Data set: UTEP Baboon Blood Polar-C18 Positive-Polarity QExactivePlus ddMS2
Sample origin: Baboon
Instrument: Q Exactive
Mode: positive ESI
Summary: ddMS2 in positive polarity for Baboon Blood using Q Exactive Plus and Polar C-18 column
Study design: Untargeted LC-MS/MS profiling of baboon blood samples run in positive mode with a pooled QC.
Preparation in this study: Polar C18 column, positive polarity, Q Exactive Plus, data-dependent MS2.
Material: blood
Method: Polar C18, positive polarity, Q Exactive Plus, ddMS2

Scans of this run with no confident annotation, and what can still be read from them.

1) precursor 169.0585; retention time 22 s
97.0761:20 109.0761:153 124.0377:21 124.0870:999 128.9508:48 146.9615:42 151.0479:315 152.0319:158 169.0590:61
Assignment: Peaks explained: 152.0319 C5H7NNaO3+, 151.0479 C5H8N2NaO2+. The ion is C5H10N2NaO3+. Much of the strong signal is not assigned to this ion.

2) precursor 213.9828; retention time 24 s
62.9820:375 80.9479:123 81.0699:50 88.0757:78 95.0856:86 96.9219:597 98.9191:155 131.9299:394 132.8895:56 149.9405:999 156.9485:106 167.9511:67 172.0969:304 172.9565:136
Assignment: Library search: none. No formula scored well.

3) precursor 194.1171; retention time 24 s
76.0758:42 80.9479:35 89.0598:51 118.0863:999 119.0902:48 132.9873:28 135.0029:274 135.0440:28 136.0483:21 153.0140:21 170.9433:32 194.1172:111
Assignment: Peaks explained: 118.0863 C5H12NO2+, 76.0758 C3H10NO+. Tentative composition C11H16NO2+.

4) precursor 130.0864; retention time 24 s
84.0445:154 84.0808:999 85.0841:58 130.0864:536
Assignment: Assigned ions: 84.0808 C5H10N+, 84.0445 C4H6NO+. [M+H]+ of C6H11NO2; best candidate, uncertain: Pipecolic acid, O=C(O)C1CCCCN1. Class: Carboxylic acids and derivatives.
Possible structures for C6H11NO2 [M+H]+ (probability): Pipecolic acid, O=C(O)C1CCCCN1 0.69 | other 0.31

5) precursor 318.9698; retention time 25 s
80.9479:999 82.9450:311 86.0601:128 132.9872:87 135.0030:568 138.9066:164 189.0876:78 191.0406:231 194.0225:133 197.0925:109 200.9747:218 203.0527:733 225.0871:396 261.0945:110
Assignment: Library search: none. No formula scored well. Neutral losses: C6H12O6 to 138.9066. Fragments with one fitting formula: 86.0601 C4H8NO+.

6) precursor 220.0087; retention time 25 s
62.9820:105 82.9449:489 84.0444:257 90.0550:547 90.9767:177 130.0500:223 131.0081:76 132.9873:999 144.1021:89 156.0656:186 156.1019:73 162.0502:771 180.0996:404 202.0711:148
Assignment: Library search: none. No formula scored well.

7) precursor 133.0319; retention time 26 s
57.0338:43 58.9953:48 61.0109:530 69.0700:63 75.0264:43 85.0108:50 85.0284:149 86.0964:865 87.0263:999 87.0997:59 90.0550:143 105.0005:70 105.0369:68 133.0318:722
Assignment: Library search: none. No formula scored well. Neutral losses: CH2O2 to 87.0263, CH4S to 85.0284. Fragments with one fitting formula: 85.0284 C4H5O2+, 69.0700 C5H9+.

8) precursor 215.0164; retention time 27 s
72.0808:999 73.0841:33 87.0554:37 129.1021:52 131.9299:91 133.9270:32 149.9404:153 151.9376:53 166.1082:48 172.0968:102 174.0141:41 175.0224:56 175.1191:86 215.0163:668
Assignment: Tentative composition C6H8NaO7+. This spectrum alone may not be enough to confirm it.

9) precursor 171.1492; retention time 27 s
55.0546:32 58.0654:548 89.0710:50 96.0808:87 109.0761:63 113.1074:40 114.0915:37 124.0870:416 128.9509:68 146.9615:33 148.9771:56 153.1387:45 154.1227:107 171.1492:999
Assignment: Assigned ions: 154.1227 C9H16NO+, 96.0808 C6H10N+, 58.0654 C3H8N+. C9H19N2O+; most likely C9H18N2O as [M+H]+. No structure assigned.
Possible structures for C9H18N2O [M+H]+ (probability): CC1(C)CC(=NO)CC(C)(C)N1 0.10 | other 0.90

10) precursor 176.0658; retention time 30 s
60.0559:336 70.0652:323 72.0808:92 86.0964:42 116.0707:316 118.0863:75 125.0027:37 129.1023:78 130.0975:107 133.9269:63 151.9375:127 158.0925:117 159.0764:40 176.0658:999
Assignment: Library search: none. No formula scored well.

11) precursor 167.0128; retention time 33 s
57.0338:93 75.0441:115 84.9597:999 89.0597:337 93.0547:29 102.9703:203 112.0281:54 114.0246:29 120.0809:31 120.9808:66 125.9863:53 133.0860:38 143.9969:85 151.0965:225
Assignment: Likely inorganic or metal-containing ion.

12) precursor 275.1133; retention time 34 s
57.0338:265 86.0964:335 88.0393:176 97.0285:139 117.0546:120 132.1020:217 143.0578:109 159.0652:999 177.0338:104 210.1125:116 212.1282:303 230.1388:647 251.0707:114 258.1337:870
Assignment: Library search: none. No formula scored well. Fragments with one fitting formula: 159.0652 C7H11O4+, 132.1020 C6H14NO2+, 117.0546 C5H9O3+, 97.0285 C5H5O2+, 88.0393 C3H6NO2+, 86.0964 C5H12N+, 57.0338 C3H5O+.

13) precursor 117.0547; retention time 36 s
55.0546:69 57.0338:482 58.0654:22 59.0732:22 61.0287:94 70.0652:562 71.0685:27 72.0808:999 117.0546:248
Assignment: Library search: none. No formula scored well. Neutral losses: C2H4O2 to 57.0338. Fragments with one fitting formula: 61.0287 C2H5O2+, 57.0338 C3H5O+, 55.0546 C4H7+.

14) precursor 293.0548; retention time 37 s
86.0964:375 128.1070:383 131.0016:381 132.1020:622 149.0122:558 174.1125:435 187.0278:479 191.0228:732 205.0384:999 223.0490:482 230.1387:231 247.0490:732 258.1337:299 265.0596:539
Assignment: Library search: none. Candidate ion formulas, none certain: C8H13N4O6S+ (score 0.22, explains 68%). Neutral losses: CO to 265.0596, CH2O2 to 247.0490, C6H10O5 to 131.0016. Fragments with one fitting formula: 128.1070 C7H14NO+, 86.0964 C5H12N+.

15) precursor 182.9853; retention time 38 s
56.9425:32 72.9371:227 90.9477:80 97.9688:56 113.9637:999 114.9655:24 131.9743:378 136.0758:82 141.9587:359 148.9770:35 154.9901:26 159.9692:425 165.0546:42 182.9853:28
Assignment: Likely inorganic or metal-containing ion.

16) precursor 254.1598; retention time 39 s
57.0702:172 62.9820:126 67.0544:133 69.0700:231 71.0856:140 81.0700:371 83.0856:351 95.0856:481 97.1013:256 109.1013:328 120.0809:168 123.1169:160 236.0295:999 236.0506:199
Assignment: Tentative composition C10H24NO6+. This spectrum alone may not be enough to confirm it.

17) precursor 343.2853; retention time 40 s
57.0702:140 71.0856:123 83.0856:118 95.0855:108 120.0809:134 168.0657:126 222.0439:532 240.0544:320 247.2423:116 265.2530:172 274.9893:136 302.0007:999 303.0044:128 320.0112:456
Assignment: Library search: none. No formula scored well. Fragments with one fitting formula: 120.0809 C8H10N+, 95.0855 C7H11+, 83.0856 C6H11+, 71.0856 C5H11+, 57.0702 C4H9+.

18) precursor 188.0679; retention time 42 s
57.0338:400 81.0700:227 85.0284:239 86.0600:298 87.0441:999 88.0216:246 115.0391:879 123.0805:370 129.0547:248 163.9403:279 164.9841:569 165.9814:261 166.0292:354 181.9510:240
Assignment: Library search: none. No formula scored well. Fragments with one fitting formula: 129.0547 C6H9O3+, 123.0805 C8H11O+, 115.0391 C5H7O3+, 87.0441 C4H7O2+, 86.0600 C4H8NO+, 85.0284 C4H5O2+, 81.0700 C6H9+, 57.0338 C3H5O+.

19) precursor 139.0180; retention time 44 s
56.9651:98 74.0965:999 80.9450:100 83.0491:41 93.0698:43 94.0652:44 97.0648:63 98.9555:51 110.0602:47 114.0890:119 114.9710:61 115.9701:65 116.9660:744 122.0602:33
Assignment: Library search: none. No formula scored well.

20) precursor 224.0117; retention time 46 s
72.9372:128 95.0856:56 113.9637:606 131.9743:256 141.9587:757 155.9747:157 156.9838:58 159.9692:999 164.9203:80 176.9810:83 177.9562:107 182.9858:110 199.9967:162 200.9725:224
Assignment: Likely inorganic or metal-containing ion.

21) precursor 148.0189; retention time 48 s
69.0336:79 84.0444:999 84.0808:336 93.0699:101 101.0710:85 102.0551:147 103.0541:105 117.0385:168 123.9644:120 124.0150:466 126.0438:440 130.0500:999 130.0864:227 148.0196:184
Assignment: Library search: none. No formula scored well. Fragments with one fitting formula: 69.0336 C4H5O+.

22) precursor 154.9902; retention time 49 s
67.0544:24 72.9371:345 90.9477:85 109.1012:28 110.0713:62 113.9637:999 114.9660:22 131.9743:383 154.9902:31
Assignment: Likely inorganic or metal-containing ion.

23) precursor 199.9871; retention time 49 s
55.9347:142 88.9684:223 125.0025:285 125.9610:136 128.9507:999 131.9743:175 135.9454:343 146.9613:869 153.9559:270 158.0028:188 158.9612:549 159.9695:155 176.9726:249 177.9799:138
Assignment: Likely inorganic or metal-containing ion.

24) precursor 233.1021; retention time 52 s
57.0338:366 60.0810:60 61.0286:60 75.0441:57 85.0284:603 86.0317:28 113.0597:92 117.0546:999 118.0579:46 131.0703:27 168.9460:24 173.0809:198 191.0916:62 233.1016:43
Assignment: Fragment formulas: 117.0546 C5H9O3+, 85.0284 C4H5O2+, 57.0338 C3H5O+. Tentative composition C10H17O6+.

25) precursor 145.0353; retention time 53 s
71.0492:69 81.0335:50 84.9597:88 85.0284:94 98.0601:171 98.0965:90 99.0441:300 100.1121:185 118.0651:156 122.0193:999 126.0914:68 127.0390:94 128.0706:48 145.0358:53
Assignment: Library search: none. No formula scored well. Fragments with one fitting formula: 99.0441 C5H7O2+, 85.0284 C4H5O2+, 81.0335 C5H5O+, 71.0492 C4H7O+.

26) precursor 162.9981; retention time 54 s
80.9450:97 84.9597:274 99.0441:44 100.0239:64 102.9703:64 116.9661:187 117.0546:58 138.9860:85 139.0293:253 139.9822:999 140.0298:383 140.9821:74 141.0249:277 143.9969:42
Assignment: Likely inorganic or metal-containing ion.

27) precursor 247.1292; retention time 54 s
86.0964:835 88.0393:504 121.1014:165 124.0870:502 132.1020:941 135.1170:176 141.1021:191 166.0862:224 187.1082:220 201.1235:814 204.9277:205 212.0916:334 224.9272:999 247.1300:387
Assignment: Fragments: 201.1235 C9H17N2O3+, 132.1020 C6H14NO2+, 88.0393 C3H6NO2+, 86.0964 C5H12N+. The ion is C10H19N2O5+. Class: Carboxylic acids and derivatives.

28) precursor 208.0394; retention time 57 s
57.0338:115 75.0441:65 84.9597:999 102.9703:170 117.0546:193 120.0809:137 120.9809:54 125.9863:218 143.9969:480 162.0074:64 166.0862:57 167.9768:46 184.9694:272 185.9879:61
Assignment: Probably not a sample metabolite as such: calcium adduct ion, CaC7H10N3O2+.

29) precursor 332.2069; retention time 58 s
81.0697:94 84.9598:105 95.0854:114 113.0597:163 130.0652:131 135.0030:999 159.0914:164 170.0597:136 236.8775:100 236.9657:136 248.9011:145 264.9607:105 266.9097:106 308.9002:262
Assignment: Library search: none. No formula scored well. Fragments with one fitting formula: 159.0914 C10H11N2+, 130.0652 C9H8N+, 113.0597 C6H9O2+, 95.0854 C7H11+, 81.0697 C6H9+.
